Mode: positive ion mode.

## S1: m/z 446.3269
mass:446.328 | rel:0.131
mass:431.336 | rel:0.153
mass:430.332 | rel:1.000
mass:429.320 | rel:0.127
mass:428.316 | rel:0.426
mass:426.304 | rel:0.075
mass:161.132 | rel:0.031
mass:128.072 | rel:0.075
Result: Composition C27H44NO4+; not identified further. Eluted at 3.8 min.

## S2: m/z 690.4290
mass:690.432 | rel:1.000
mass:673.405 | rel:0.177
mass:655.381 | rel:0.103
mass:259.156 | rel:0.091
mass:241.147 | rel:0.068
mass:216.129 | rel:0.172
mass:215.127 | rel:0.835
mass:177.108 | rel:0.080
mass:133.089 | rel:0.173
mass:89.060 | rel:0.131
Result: Composition C31H64NO15+; not identified further. This scan alone may not settle the call. Eluted at 4.0 min.

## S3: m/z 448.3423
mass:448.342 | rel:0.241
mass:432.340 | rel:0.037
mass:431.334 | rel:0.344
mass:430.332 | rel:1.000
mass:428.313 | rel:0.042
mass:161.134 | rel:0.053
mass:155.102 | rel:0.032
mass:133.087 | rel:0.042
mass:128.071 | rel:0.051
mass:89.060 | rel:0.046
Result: Composition C27H46NO4+; not identified further. This scan alone may not settle the call. Eluted at 3.7 min.
Annotated peaks: 128.071 C6H10NO2+; 430.332 C27H44NO3+ loss of H2O; 448.342 C27H46NO4+ precursor

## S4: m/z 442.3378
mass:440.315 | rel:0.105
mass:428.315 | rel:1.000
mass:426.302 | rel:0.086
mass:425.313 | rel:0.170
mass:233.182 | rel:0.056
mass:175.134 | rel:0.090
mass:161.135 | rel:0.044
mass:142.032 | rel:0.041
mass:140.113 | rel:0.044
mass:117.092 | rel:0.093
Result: Best ion formula, uncertain: C21H48NO8+. This scan alone may not settle the call. Some main peaks are unassigned, so the spectrum may be mixed. Eluted at 4.1 min.

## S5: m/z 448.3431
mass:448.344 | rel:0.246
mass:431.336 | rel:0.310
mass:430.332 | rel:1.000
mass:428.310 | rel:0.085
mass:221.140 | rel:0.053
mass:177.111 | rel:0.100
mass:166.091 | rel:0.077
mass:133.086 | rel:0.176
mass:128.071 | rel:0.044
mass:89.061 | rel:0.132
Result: Composition C27H46NO4+; not identified further. This scan alone may not settle the call. Eluted at 3.7 min.
Annotated peaks: 128.071 C6H10NO2+; 430.332 C27H44NO3+ loss of H2O; 448.344 C27H46NO4+ precursor

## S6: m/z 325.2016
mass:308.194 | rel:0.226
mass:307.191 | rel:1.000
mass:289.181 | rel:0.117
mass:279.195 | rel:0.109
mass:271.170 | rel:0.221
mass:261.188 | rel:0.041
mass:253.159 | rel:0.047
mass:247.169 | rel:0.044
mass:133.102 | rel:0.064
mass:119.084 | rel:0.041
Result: Ion C18H29O5+, likely [M+H]+ of C18H28O5; structure open. Eluted at 4.0 min.
Annotated peaks: 133.102 C10H13+; 247.169 C16H23O2+ loss of C2H6O3; 253.159 C18H21O+ loss of H8O4; 271.170 C18H23O2+ loss of 3 H2O; 289.181 C18H25O3+ loss of 2 H2O; 307.191 C18H27O4+ loss of H2O

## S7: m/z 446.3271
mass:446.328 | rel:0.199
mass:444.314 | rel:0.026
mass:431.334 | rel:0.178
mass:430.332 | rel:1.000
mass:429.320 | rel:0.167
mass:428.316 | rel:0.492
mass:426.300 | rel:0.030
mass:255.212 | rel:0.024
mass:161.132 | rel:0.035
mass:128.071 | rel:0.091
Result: Composition C27H44NO4+; not identified further. Eluted at 3.8 min.

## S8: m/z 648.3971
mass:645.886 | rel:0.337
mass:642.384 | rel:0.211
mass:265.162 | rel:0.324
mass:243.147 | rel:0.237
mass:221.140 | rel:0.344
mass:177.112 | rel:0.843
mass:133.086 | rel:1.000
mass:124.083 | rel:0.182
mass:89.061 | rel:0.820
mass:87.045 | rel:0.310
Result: Best ion formula, uncertain: C32H58NO12+. This scan alone may not settle the call. Eluted at 3.7 min.
Annotated peaks: 87.045 C4H7O2+; 89.061 C4H9O2+; 133.086 C6H13O3+; 177.112 C8H17O4+

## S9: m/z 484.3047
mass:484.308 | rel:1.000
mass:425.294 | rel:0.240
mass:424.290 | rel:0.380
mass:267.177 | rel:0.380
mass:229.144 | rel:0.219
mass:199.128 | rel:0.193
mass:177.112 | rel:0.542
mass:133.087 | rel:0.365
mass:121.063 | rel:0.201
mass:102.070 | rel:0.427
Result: Best ion formula, uncertain: C29H42NO5+. This scan alone may not settle the call. Eluted at 4.0 min.

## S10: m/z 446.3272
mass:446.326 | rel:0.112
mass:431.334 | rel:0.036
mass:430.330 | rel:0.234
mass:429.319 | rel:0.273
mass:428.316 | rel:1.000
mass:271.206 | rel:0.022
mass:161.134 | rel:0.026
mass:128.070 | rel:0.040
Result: Composition C27H44NO4+; not identified further. This scan alone may not settle the call. Eluted at 3.9 min.
Annotated peaks: 428.316 C27H42NO3+ loss of H2O; 446.326 C27H44NO4+ precursor

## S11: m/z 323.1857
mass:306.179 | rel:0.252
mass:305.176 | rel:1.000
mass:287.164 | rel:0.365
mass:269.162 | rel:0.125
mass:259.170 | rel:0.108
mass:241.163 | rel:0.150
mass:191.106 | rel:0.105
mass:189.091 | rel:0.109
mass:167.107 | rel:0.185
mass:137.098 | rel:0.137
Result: Ion C18H27O5+, likely [M+H]+ of C18H26O5; structure open. Eluted at 3.9 min.
Annotated peaks: 167.107 C10H15O2+; 189.091 C12H13O2+; 259.170 C17H23O2+ loss of CH2O2 + H2O; 287.164 C18H23O3+ loss of 2 H2O; 305.176 C18H25O4+ loss of H2O

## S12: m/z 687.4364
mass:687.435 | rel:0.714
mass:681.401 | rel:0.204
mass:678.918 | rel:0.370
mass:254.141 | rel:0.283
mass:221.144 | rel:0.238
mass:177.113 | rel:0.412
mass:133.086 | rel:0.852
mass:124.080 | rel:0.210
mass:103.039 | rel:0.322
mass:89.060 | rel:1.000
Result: Low-mass fragments fit 103.039 C4H7O3+, 89.060 C4H9O2+. Eluted at 3.7 min.

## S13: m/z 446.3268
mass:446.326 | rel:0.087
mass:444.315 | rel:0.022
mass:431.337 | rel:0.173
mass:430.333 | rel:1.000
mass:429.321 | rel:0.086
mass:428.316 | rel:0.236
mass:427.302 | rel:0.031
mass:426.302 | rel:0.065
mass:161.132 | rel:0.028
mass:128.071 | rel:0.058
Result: Composition C27H44NO4+; not identified further. Eluted at 3.8 min.

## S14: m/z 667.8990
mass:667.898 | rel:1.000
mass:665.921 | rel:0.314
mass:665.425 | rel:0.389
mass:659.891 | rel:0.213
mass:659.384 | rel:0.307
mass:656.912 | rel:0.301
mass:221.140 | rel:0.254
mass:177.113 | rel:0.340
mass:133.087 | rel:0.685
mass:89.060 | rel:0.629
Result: Low-mass fragments fit 133.087 C6H13O3+, 89.060 C4H9O2+. Eluted at 3.7 min.

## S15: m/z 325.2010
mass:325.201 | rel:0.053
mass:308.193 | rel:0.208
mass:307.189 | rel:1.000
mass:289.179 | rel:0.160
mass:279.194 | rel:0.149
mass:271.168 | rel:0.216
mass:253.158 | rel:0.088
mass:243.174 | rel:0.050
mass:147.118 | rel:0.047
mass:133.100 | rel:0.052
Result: Composition C18H29O5+; not identified further. Another ion of the same compound would help confirm this. Eluted at 4.0 min.

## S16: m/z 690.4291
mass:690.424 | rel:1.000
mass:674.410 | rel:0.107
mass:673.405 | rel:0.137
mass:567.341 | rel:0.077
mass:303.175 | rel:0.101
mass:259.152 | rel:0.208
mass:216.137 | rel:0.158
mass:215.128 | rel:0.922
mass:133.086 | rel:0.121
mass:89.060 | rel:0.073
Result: Neutral losses: NH3 to 673.405. Low-mass fragments fit 89.060 C4H9O2+. Eluted at 4.0 min.

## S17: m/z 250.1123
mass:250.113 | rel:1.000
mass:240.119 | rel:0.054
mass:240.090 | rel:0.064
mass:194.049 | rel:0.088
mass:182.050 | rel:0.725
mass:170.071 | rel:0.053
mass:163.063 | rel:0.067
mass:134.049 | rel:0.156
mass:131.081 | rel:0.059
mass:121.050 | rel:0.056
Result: Ion C11H16N5S+, likely [M+H]+ of C11H15N5S; structure open. Eluted at 4.0 min.
Structure candidates for C11H15N5S [M+H]+, most likely first: N-(3-methylbut-2-enyl)-2-methylsulfanyl-7H-purin-6-amine, CSc1nc(NCC=C(C)C)c2[nH]cnc2n1: 0.21; other: 0.79
Annotated peaks: 121.050 C5H5N4+; 170.071 C10H8N3+ loss of CH8N2S; 182.050 C6H8N5S+ loss of C5H8; 250.113 C11H16N5S+ precursor

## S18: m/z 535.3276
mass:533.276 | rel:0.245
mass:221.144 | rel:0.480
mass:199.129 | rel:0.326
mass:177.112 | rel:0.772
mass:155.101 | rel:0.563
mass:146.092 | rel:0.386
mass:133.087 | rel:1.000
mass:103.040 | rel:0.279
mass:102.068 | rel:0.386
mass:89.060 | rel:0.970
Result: Best ion formula, uncertain: C30H47O8+. This scan alone may not settle the call. Eluted at 3.9 min.
Annotated peaks: 103.040 C4H7O3+

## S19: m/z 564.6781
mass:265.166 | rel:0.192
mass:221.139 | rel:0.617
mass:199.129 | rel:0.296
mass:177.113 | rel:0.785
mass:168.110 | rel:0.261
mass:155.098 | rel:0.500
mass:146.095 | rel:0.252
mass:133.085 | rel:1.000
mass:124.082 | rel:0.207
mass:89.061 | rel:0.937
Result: No confident match or formula. Eluted at 3.9 min.

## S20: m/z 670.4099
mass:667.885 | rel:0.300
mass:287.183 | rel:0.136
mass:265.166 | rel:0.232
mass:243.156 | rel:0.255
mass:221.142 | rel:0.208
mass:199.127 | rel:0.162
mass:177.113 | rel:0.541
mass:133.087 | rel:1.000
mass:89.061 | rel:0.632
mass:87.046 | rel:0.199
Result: Low-mass fragments fit 133.087 C6H13O3+, 89.061 C4H9O2+. Eluted at 3.7 min.

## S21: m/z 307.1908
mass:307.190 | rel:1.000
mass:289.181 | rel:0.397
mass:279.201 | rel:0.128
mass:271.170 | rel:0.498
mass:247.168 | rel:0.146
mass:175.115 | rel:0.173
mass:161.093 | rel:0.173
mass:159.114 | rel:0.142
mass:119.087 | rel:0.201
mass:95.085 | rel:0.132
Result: Composition C18H27O4+; not identified further. Eluted at 4.0 min.

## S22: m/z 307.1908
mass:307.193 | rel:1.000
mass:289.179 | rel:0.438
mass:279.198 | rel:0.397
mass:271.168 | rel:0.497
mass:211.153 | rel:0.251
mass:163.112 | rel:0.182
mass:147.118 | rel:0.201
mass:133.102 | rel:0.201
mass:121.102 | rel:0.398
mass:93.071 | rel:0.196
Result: Neutral losses: CO to 279.198. Low-mass fragments fit 147.118 C11H15+, 133.102 C10H13+, 121.102 C9H13+, 93.071 C7H9+. Eluted at 4.0 min.

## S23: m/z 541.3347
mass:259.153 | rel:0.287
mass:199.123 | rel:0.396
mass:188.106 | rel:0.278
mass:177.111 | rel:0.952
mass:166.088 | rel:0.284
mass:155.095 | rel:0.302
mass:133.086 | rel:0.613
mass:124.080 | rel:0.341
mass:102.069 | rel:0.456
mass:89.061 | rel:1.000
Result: Low-mass fragments fit 89.061 C4H9O2+. Eluted at 3.9 min.

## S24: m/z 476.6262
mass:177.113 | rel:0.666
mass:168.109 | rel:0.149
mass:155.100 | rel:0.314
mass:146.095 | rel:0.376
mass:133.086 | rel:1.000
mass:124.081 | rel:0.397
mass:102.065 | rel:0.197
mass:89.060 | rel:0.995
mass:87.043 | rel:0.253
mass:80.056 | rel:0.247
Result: Low-mass fragments fit 89.060 C4H9O2+. Eluted at 3.8 min.

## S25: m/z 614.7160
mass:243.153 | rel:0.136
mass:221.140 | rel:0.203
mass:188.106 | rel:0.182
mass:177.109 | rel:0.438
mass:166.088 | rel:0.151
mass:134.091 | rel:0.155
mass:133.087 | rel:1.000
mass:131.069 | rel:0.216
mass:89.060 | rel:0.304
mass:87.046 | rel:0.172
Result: Low-mass fragments fit 133.087 C6H13O3+, 89.060 C4H9O2+. Eluted at 4.0 min.

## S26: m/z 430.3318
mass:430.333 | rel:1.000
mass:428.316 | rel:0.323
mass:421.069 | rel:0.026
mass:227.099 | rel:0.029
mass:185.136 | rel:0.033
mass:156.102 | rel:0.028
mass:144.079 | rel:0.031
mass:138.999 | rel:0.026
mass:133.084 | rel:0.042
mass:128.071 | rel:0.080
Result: Composition C27H44NO3+; not identified further. Eluted at 3.9 min.

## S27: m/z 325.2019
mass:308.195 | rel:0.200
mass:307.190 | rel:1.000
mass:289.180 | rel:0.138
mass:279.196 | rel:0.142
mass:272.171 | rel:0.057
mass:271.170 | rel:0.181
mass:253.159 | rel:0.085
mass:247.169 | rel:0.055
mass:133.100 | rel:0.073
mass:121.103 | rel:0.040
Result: Best ion formula, uncertain: C18H29O5+. Another ion of the same compound would help confirm this. Eluted at 4.0 min.

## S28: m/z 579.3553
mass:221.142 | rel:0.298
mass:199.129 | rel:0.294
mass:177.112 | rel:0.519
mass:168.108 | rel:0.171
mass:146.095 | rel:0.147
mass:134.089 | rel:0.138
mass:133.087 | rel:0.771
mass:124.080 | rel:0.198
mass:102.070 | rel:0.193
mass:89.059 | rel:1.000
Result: Best ion formula, uncertain: C32H51O9+. This scan alone may not settle the call. Eluted at 3.9 min.

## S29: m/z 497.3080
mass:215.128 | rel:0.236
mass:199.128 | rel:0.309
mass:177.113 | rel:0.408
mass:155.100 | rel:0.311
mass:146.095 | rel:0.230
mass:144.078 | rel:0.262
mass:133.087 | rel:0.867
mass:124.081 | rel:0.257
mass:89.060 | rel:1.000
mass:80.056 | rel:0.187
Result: Low-mass fragments fit 89.060 C4H9O2+. Eluted at 3.8 min.

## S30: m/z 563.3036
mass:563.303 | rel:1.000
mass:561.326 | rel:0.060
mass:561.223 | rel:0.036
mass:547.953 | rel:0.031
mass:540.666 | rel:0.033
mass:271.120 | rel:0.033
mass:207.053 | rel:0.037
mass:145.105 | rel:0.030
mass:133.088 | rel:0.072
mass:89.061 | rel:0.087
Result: Composition C25H48NaO12+; not identified further. Another ion of the same compound would help confirm this. Eluted at 3.8 min.

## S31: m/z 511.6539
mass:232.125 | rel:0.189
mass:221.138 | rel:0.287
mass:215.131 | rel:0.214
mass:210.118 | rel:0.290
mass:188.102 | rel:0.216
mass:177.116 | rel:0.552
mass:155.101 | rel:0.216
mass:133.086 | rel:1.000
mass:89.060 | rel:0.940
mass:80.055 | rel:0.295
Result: Low-mass fragments fit 133.086 C6H13O3+, 89.060 C4H9O2+. Eluted at 3.8 min.

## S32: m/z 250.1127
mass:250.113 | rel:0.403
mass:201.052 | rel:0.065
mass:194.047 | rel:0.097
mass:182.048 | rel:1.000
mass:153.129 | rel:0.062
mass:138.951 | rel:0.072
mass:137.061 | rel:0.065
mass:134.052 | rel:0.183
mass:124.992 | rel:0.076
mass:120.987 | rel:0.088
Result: Best ion formula, uncertain: C11H16N5S+. Possibly formed in the source. Eluted at 4.0 min.

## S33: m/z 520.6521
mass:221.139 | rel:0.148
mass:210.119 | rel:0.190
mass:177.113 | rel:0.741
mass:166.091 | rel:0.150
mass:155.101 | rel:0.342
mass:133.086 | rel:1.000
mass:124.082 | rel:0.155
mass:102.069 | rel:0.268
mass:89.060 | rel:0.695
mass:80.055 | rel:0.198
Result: Low-mass fragments fit 89.060 C4H9O2+. Eluted at 3.8 min.

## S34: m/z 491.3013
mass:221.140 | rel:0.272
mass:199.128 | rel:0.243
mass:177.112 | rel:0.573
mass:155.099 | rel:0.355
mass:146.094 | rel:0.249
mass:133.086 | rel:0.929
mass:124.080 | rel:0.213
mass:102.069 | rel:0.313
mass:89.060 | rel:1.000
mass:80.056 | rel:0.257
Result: Best ion formula, uncertain: C28H43O7+. Another ion of the same compound would help confirm this. Eluted at 3.8 min.

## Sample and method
Organism or sample type: Homo sapiens
Mass spectrometer: maXis impact HD
Extract: 90% ethanol-water
Material: stool (fecal swab)
Method: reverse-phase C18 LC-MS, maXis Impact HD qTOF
Project: American Gut Phase 1 - Metabolomics
Keywords: human, stool, fecal, metabolome
MassIVE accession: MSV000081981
